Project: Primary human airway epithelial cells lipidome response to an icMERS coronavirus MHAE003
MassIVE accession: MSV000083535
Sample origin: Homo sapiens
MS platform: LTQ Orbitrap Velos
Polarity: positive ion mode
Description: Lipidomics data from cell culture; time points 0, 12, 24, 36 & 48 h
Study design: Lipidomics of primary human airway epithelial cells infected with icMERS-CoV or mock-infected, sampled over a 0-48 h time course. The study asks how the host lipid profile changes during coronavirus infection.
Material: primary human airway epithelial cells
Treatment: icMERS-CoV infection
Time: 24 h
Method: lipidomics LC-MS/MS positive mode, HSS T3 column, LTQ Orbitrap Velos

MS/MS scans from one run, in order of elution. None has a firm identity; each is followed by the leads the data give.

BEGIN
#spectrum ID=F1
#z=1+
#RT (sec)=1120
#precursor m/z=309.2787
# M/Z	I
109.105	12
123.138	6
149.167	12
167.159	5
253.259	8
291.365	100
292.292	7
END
Ion formula C20H37O2+; adduct and structure open. A better scan would help confirm this. Some main peaks are unassigned, so the spectrum may be mixed.

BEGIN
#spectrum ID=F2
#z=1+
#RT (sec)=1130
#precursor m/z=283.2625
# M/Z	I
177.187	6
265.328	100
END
Ion formula C18H35O2+; adduct and structure open. A better scan would help confirm this. Some main peaks are unassigned, so the spectrum may be mixed.

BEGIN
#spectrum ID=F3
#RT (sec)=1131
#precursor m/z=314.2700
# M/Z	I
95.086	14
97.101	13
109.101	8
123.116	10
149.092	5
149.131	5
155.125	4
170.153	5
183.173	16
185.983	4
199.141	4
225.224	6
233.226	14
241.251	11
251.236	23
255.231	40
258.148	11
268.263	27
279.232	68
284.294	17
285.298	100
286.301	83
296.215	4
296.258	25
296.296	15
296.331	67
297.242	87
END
Tentative composition C18H36NO3+.
Peaks:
297.242 = C18H33O3+ (loss of NH3)
296.258 = C18H34NO2+ (loss of H2O)
279.232 = C18H31O2+ (loss of H2O + NH3)
268.263 = C17H34NO+ (loss of CH2O2)
255.231 = C16H31O2+ (loss of C2H5NO)
251.236 = C17H31O+ (loss of CH5NO2)
241.251 = C16H33O+ (loss of C2H3NO2)
233.226 = C17H29+ (loss of CH7NO3)
183.173 = C12H23O+
170.153 = C10H20NO+
123.116 = C9H15+
109.101 = C8H13+
97.101 = C7H13+
95.086 = C7H11+
